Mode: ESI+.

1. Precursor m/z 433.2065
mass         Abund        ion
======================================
83.0497      65           C5H7O+
111.0443     128          C6H7O2+
127.0753     45           C7H11O2+
129.0547     47           C6H9O3+
155.0702     999          C8H11O3+
156.0735     88
173.0807     234          C8H13O4+
217.1068     162          C10H17O5+
389.1805     89           C18H29O9+ loss of C2H4O
433.2065     373          C20H33O10+ (precursor)
Annotation?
[M+H]+ of C20H32O10; best candidate, uncertain: 1,4,7,14,17,20-hexaoxacyclohexacosane-8,13,21,26-tetrone, O=C1CCCCC(=O)OCCOCCOC(=O)CCCCC(=O)OCCOCCO1. RT = 343 s.
Chance of each structure for C20H32O10 [M+H]+: 0.67 1,4,7,14,17,20-hexaoxacyclohexacosane-8,13,21,26-tetrone, O=C1CCCCC(=O)OCCOCCOC(=O)CCCCC(=O)OCCOCCO1; 0.33 other

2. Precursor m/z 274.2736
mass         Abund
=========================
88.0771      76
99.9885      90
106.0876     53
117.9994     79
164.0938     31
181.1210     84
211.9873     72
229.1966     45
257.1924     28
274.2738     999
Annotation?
Ion formula C16H36NO2+; adduct and structure open. RT = 342 s

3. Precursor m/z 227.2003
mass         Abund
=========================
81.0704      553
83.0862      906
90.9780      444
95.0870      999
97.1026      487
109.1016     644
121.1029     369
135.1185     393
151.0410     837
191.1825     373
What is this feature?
Small ions: 109.1016 C8H13+, 83.0862 C6H11+, 81.0704 C6H9+. Formula: undetermined. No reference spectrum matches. RT = 340 s

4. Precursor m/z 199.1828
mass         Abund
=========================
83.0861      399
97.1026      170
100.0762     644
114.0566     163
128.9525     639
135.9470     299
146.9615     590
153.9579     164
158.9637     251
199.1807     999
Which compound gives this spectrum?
Small ions: 100.0762 C5H10NO+, 83.0861 C6H11+. Formula: undetermined. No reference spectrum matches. RT = 340 s

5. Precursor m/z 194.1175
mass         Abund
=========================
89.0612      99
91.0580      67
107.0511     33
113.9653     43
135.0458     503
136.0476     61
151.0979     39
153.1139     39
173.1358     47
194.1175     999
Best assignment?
Ion formula C11H16NO2+; adduct and structure open. This scan alone may not settle the call. RT = 339 s

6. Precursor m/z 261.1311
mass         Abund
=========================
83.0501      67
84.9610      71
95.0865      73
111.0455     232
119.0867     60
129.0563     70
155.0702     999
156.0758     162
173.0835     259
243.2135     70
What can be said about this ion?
Probably not a sample metabolite as such: magnesium adduct ion, MgC12H19N3O2+. RT = 346 s

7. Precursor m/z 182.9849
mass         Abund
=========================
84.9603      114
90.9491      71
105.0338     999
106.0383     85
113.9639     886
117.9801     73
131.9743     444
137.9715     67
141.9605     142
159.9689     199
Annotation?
Likely inorganic or metal-containing ion. RT = 351 s

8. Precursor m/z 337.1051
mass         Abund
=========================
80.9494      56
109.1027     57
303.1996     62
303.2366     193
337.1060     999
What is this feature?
Ion formula C18H18NaO5+; adduct and structure open. Another ion of the same compound would help confirm this. RT = 341 s

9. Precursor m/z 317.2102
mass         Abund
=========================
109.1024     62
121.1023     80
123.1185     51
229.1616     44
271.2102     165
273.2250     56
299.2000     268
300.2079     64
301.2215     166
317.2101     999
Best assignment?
Mass differences fit H2O to 299.2000. Small ions: 121.1023 C9H13+. Formula: undetermined. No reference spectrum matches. RT = 351 s

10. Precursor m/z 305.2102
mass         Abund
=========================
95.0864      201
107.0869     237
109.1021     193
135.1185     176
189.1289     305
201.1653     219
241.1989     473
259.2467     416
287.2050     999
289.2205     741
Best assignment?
Small ions: 109.1021 C8H13+, 95.0864 C7H11+. Formula: undetermined. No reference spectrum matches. RT = 344 s

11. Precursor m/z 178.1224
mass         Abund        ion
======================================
88.0229      58
91.0547      131          C7H7+ loss of C4H9NO
95.0609      56
119.0493     459          C8H7O+ loss of C3H9N
120.0546     45
136.0884     42
137.0821     335
155.9750     64
172.9545     44
178.1224     999          C11H16NO+ (precursor)
Which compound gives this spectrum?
Ion formula C11H16NO+; adduct and structure open. This scan alone may not settle the call. RT = 350 s

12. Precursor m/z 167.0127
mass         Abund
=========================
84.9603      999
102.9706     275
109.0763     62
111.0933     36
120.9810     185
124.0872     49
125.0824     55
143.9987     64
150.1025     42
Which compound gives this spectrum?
Likely inorganic or metal-containing ion. RT = 339 s

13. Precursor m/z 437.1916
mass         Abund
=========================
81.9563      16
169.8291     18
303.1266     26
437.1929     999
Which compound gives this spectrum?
Tentative composition C24H30NaO6+. This scan alone may not settle the call. RT = 352 s

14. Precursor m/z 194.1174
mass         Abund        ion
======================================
89.0602      85
107.0508     36
109.9601     29
113.9652     54
131.9760     31
135.0441     464          C8H7O2+ loss of C3H9N
136.0491     60
151.0997     25
153.1154     27
194.1175     999          C11H16NO2+ (precursor)
Which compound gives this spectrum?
Ion formula C11H16NO2+; adduct and structure open. This scan alone may not settle the call. RT = 345 s

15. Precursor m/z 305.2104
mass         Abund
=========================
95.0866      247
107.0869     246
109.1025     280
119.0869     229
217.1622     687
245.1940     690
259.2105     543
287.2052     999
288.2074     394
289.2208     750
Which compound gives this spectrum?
Small ions: 95.0866 C7H11+. Formula: undetermined. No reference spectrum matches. RT = 350 s

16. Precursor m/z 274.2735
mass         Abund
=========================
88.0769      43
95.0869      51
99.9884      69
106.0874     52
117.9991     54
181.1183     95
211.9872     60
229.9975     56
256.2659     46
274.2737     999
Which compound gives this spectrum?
Ion formula C16H36NO2+; adduct and structure open. RT = 348 s

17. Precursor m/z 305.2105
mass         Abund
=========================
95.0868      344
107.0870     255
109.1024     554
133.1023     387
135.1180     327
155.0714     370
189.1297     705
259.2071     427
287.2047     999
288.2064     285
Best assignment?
Mass differences fit CH2O2 to 259.2071. Small ions: 155.0714 C8H11O3+, 135.1180 C10H15+, 133.1023 C10H13+. Formula: undetermined. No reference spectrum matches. RT = 339 s

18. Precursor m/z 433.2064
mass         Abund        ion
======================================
83.0497      77           C5H7O+
111.0443     131          C6H7O2+
127.0755     41           C7H11O2+
129.0547     54           C6H9O3+
155.0702     999          C8H11O3+
156.0735     101
173.0807     216          C8H13O4+
217.1068     153
389.1801     81
433.2065     359          C20H33O10+ (precursor)
What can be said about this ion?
[M+H]+ of C20H32O10; best candidate, uncertain: 1,4,7,14,17,20-hexaoxacyclohexacosane-8,13,21,26-tetrone, O=C1CCCCC(=O)OCCOCCOC(=O)CCCCC(=O)OCCOCCO1. RT = 337 s.
Chance of each structure for C20H32O10 [M+H]+: 0.67 1,4,7,14,17,20-hexaoxacyclohexacosane-8,13,21,26-tetrone, O=C1CCCCC(=O)OCCOCCOC(=O)CCCCC(=O)OCCOCCO1; 0.33 other

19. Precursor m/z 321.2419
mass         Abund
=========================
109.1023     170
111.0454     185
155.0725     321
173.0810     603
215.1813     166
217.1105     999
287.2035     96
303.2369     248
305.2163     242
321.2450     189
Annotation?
Likely formula C20H32O3 ([M+H]+, ion C20H33O3+). Some main peaks are unassigned, so the spectrum may be mixed. RT = 347 s

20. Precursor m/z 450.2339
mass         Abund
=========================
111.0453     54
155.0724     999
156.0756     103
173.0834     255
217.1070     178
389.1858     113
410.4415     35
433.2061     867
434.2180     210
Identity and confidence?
Ion formula C20H36NO10+; adduct and structure open. Another ion of the same compound would help confirm this. RT = 342 s

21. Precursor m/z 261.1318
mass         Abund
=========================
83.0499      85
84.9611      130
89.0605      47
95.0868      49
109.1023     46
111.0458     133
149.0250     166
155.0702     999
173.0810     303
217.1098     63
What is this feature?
Probably not a sample metabolite as such: magnesium adduct ion, MgC12H19N3O2+. RT = 339 s

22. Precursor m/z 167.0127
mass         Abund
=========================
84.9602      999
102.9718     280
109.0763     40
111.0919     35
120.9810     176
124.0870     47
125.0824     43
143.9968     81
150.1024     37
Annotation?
Likely inorganic or metal-containing ion. RT = 345 s

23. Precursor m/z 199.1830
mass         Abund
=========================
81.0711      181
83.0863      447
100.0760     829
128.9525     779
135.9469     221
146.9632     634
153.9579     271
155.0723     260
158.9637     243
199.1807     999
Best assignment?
Small ions: 83.0863 C6H11+. Formula: undetermined. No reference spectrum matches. RT = 345 s

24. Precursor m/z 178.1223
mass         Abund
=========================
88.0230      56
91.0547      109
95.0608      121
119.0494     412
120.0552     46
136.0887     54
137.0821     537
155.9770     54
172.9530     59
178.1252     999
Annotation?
Mass differences fit C3H9N to 119.0494. Small ions: 91.0547 C7H7+. Commonly read as 91.0547 (benzyl or tropylium), though other structures fit. Formula: undetermined. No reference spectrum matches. RT = 338 s

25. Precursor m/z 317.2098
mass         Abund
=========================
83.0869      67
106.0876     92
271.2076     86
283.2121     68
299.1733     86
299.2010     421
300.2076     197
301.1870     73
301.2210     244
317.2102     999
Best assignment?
Mass differences fit H2O to 299.2010. Formula: undetermined. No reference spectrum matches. RT = 340 s

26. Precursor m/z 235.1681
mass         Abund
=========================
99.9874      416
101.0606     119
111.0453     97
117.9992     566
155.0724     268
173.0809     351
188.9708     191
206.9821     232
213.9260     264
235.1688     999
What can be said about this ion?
Small ions: 101.0606 C5H9O2+. Formula: undetermined. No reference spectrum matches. RT = 350 s

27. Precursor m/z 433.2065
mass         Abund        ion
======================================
83.0497      67           C5H7O+
111.0443     138          C6H7O2+
127.0754     54           C7H11O2+
129.0545     51           C6H9O3+
155.0702     999          C8H11O3+
156.0734     103
173.0808     225          C8H13O4+
217.1069     156          C10H17O5+
389.1801     95
433.2065     381          C20H33O10+ (precursor)
Annotation?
[M+H]+ of C20H32O10; best candidate, uncertain: 1,4,7,14,17,20-hexaoxacyclohexacosane-8,13,21,26-tetrone, O=C1CCCCC(=O)OCCOCCOC(=O)CCCCC(=O)OCCOCCO1. RT = 348 s.
Chance of each structure for C20H32O10 [M+H]+: 0.67 1,4,7,14,17,20-hexaoxacyclohexacosane-8,13,21,26-tetrone, O=C1CCCCC(=O)OCCOCCOC(=O)CCCCC(=O)OCCOCCO1; 0.33 other

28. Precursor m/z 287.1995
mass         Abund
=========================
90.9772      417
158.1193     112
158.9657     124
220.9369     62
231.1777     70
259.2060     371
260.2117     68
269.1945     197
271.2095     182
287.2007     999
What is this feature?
Ion formula C19H27O2+; adduct and structure open. This scan alone may not settle the call. RT = 344 s

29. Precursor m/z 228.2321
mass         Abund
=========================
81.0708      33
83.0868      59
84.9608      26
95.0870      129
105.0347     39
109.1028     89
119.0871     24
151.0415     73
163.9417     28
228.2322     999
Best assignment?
Tentative composition C14H30NO+. This scan alone may not settle the call. RT = 342 s

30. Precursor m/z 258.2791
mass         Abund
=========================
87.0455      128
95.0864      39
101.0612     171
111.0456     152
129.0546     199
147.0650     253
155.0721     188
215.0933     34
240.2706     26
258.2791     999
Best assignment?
Mass differences fit H2O to 240.2706. Formula: undetermined. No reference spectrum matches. RT = 349 s

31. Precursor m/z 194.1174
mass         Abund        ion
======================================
89.0612      71
95.0871      21
107.0508     24
111.0933     24
113.9638     34
131.9761     23
133.0874     21
135.0440     453          C8H7O2+ loss of C3H9N
136.0492     50
194.1175     999          C11H16NO2+ (precursor)
Identity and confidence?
Ion formula C11H16NO2+; adduct and structure open. This scan alone may not settle the call. RT = 351 s.
Chance of each structure for C11H16NO2 [M]+: 0.08 (4-carboxyphenyl)methyl-trimethylazanium, C[N+](C)(C)Cc1ccc(C(=O)O)cc1; 0.04 C[N+](C)(C)CC(=O)c1ccc(O)cc1 (in silico); 0.88 other

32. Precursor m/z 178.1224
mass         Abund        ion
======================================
88.0230      49
91.0547      113          C7H7+ loss of C4H9NO
95.0608      53
119.0493     458          C8H7O+ loss of C3H9N
120.0547     37
121.0662     36           C8H9O+ loss of C3H7N
137.0821     247
155.9768     48
172.9530     51
178.1225     999          C11H16NO+ (precursor)
Identity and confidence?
Ion formula C11H16NO+; adduct and structure open. This scan alone may not settle the call. RT = 344 s

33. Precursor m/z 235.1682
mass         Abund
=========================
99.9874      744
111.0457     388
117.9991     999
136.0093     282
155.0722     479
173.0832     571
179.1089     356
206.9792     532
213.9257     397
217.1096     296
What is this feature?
Formula: undetermined. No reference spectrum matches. RT = 345 s

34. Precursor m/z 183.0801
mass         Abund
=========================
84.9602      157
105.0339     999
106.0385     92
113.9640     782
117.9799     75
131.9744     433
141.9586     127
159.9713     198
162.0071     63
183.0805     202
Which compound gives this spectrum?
[M+H]+ of C13H10O: Benzophenone, O=C(c1ccccc1)c1ccccc1. Some main peaks are unassigned, so the spectrum may be mixed. RT = 339 s

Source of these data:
Organism: Homo sapiens
MS platform: Q Exactive
Preparation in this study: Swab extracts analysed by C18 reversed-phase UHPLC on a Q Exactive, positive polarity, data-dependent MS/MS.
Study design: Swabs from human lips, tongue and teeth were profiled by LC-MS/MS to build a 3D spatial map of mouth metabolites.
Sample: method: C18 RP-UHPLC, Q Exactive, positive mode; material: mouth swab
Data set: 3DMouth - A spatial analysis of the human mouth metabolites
Keywords: Human, Swab, Mouth, Teeth
